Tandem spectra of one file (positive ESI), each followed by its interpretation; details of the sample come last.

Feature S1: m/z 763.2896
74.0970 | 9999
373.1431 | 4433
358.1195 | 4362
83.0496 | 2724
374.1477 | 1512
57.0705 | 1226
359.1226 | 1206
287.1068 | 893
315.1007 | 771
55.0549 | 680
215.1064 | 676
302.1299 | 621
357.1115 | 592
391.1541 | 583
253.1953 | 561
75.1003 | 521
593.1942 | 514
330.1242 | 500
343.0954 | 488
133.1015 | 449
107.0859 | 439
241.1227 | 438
Fragments with one fitting formula: 83.0496 C5H7O+, 74.0970 C4H12N+. Observed at 10.5 min.

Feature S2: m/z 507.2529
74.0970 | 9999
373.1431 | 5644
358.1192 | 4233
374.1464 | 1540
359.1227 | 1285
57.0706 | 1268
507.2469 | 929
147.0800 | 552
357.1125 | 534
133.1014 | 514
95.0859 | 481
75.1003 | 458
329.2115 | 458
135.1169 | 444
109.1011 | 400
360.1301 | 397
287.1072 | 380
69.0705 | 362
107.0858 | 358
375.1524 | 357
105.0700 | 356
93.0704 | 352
Fragments with one fitting formula: 74.0970 C4H12N+. Observed at 10.5 min.

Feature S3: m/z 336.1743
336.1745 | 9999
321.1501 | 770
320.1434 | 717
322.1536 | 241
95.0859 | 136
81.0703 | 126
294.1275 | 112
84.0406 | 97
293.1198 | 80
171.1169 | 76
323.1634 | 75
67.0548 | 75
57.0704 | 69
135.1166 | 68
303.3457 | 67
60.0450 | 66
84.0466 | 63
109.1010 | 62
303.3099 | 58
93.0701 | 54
Losses from the precursor: C3H6 to 294.1275. Fragments with one fitting formula: 171.1169 C13H15+, 109.1010 C8H13+, 95.0859 C7H11+, 93.0701 C7H9+, 81.0703 C6H9+, 67.0548 C5H7+, 57.0704 C4H9+. Observed at 10.5 min.

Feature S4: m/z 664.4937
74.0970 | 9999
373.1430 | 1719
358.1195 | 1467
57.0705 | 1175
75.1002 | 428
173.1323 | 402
Fragments with one fitting formula: 74.0970 C4H12N+. Candidate ion formulas, none certain: C42H66NO5+ (score 0.47, explains 72%). Observed at 10.5 min.

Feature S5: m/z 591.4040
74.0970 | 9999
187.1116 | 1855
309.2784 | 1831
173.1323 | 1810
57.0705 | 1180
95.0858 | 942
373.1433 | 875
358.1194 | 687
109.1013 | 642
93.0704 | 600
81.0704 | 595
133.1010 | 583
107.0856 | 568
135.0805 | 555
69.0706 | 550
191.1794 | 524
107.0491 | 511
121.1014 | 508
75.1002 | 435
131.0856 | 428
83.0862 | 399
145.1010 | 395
Fragments with one fitting formula: 135.0805 C9H11O+, 109.1013 C8H13+, 107.0856 C8H11+, 107.0491 C7H7O+, 95.0858 C7H11+, 93.0704 C7H9+, 81.0704 C6H9+, 74.0970 C4H12N+. Observed at 10.6 min.

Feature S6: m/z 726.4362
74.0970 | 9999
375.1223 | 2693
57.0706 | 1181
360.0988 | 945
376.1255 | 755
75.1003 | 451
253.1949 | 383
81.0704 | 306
Fragments with one fitting formula: 74.0970 C4H12N+. Candidate ion formulas, none certain: C45H60NO7+ (score 0.38, explains 85%). Observed at 10.6 min.

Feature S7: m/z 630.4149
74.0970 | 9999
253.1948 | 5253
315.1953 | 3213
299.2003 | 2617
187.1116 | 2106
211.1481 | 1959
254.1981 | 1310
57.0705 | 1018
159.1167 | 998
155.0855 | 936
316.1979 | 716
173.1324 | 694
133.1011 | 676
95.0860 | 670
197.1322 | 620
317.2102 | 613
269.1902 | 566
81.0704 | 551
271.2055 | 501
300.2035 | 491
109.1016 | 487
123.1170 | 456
Tentative composition C40H56NO5+. This ion alone may not settle the call. Confidence 0.66. Observed at 10.6 min.
Peaks: 57.0705 C4H9+; 74.0970 C4H12N+; 81.0704 C6H9+; 95.0860 C7H11+; 109.1016 C8H13+; 155.0855 C12H11+; 187.1116 C13H15O+; 197.1322 C15H17+; 211.1481 C16H19+; 253.1948 C19H25+; 269.1902 C19H25O+; 271.2055 C19H27O+; 299.2003 C20H27O2+; 315.1953 C20H27O3+

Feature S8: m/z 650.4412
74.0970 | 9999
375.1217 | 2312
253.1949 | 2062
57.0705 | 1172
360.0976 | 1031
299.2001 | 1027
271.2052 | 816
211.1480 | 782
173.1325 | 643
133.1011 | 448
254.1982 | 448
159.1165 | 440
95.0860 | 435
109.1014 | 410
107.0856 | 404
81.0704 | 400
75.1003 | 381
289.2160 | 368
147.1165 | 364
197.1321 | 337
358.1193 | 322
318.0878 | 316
Tentative composition C40H60NO6+. Confidence 0.79. Observed at 10.6 min.
Peaks: 57.0705 C4H9+; 95.0860 C7H11+; 107.0856 C8H11+; 109.1014 C8H13+; 211.1480 C16H19+; 253.1949 C19H25+; 271.2052 C19H27O+; 299.2001 C20H27O2+

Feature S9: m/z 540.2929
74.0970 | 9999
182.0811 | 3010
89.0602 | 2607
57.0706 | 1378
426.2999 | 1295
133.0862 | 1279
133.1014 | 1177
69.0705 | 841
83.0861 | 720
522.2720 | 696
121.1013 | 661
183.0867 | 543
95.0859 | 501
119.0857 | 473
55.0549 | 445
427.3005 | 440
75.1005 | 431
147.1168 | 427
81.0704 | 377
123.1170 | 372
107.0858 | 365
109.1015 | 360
Fragments with one fitting formula: 95.0859 C7H11+, 89.0602 C4H9O2+, 83.0861 C6H11+, 74.0970 C4H12N+. Candidate ion formulas, none certain: C29H43NNaO7+ (score 0.17, explains 76%). Observed at 10.6 min.

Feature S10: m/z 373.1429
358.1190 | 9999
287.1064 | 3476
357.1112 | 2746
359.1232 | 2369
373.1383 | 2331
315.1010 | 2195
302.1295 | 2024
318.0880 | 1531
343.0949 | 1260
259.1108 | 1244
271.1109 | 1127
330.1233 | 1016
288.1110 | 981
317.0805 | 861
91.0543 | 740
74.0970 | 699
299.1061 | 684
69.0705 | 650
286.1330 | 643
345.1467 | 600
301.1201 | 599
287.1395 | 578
Tentative composition C24H21O4+. Observed at 10.6 min.

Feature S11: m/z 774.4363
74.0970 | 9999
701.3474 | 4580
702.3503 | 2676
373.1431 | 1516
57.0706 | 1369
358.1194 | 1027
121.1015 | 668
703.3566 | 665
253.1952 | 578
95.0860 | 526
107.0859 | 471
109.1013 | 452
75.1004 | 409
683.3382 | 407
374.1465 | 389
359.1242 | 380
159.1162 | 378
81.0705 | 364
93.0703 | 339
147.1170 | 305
Fragments with one fitting formula: 95.0860 C7H11+, 74.0970 C4H12N+. Observed at 10.6 min.

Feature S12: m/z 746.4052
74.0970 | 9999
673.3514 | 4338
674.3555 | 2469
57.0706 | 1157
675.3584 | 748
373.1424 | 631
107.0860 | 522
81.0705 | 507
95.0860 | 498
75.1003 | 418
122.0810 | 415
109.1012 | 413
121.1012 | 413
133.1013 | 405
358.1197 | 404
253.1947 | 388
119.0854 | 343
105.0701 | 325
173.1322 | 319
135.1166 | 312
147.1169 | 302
Fragments with one fitting formula: 107.0860 C8H11+, 74.0970 C4H12N+. Observed at 10.6 min.

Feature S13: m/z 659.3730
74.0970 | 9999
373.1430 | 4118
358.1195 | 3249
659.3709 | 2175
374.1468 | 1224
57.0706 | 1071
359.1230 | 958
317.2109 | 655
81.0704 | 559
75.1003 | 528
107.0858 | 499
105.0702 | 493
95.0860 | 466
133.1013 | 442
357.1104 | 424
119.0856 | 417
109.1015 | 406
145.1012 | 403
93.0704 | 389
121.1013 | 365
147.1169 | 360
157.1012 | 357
Fragments with one fitting formula: 81.0704 C6H9+, 74.0970 C4H12N+. Observed at 10.7 min.

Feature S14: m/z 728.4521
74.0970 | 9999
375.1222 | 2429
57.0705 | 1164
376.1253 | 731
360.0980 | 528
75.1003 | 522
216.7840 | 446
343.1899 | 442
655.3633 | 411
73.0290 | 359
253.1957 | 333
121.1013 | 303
Fragments with one fitting formula: 74.0970 C4H12N+. Candidate ion formulas, none certain: C45H62NO7+ (score 0.45, explains 67%). Observed at 10.7 min.

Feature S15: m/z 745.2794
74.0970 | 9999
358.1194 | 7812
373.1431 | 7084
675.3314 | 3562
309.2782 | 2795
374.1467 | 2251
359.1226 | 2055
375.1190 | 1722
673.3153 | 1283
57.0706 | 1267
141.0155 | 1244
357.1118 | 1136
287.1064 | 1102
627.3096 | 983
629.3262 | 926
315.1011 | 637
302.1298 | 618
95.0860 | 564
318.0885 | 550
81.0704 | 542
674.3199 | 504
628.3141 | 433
Possibly a dimer of the ion at 373.1431. Fragments with one fitting formula: 95.0860 C7H11+, 81.0704 C6H9+, 74.0970 C4H12N+. Observed at 10.7 min.

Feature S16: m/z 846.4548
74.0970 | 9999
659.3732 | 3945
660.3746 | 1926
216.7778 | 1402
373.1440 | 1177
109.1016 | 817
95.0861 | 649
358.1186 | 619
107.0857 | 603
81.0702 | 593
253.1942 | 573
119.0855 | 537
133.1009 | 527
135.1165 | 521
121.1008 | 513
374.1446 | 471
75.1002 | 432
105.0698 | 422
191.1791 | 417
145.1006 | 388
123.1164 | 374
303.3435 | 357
Fragments with one fitting formula: 119.0855 C9H11+, 109.1016 C8H13+, 107.0857 C8H11+, 95.0861 C7H11+, 81.0702 C6H9+, 74.0970 C4H12N+. Observed at 10.7 min.

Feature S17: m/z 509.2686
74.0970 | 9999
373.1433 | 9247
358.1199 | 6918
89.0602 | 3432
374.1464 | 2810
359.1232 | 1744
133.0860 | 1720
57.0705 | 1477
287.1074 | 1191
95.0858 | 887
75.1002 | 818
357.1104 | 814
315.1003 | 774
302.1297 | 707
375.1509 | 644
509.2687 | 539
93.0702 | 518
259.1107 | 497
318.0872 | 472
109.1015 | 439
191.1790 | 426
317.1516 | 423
Fragments with one fitting formula: 95.0858 C7H11+, 93.0702 C7H9+, 89.0602 C4H9O2+, 74.0970 C4H12N+. Observed at 10.7 min.

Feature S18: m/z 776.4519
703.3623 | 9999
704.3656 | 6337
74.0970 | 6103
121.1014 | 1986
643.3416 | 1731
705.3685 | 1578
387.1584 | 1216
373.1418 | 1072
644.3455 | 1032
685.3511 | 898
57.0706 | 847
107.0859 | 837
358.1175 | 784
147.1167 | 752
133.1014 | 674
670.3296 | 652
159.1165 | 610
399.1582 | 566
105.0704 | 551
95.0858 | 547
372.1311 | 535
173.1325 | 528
Fragments with one fitting formula: 107.0859 C8H11+, 105.0704 C8H9+, 95.0858 C7H11+, 74.0970 C4H12N+. Observed at 10.7 min.

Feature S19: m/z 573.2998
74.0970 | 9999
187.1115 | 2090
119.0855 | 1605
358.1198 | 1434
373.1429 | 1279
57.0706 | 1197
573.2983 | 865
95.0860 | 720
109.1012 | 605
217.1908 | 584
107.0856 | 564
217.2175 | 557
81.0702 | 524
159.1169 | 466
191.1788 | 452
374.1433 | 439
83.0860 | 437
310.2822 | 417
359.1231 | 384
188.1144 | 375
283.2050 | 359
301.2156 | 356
Tentative composition C23H41N8O9+. This spectrum alone may not be enough to confirm it. Confidence 0.76. Observed at 10.7 min.
Peaks: 57.0706 C4H9+; 74.0970 C4H12N+; 81.0702 C6H9+; 83.0860 C6H11+; 95.0860 C7H11+; 107.0856 C8H11+; 109.1012 C8H13+; 119.0855 C9H11+; 187.1115 C13H15O+; 191.1788 C14H23+; 217.1908 C11H25N2O2+; 217.2175 C13H29O2+; 373.1429 C8H21N8O9+; 573.2983 C23H41N8O9+ (precursor)

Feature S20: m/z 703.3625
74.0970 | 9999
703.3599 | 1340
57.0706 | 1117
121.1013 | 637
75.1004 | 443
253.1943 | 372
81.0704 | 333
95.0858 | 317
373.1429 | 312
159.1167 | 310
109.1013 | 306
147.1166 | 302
Fragments with one fitting formula: 74.0970 C4H12N+. Observed at 10.7 min.

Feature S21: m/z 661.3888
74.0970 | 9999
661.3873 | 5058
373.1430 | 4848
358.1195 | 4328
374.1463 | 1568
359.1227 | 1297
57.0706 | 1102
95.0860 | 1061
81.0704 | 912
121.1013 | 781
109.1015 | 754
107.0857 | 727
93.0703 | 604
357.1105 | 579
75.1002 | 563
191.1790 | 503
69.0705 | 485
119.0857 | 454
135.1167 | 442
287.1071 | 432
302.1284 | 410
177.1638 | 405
Fragments with one fitting formula: 109.1015 C8H13+, 107.0857 C8H11+, 95.0860 C7H11+, 93.0703 C7H9+, 81.0704 C6H9+, 74.0970 C4H12N+. Observed at 10.8 min.

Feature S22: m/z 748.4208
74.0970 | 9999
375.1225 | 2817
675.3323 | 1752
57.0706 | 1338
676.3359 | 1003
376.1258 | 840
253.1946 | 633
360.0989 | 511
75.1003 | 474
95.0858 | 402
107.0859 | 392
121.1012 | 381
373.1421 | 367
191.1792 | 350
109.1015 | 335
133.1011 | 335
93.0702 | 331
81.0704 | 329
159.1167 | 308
Candidate ion formulas, none certain: C47H58NO7+ (score 0.21, explains 56%). Observed at 10.8 min.

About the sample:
Source given for the study: environmental samples
Instrument: Q Exactive HF
Preparation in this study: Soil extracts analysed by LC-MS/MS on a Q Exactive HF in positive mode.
Method: positive mode LC-MS/MS, Q Exactive HF
Setting: forest
Material: forest soil
Title: Tuebingen Forest Soil Meta-Metabolome
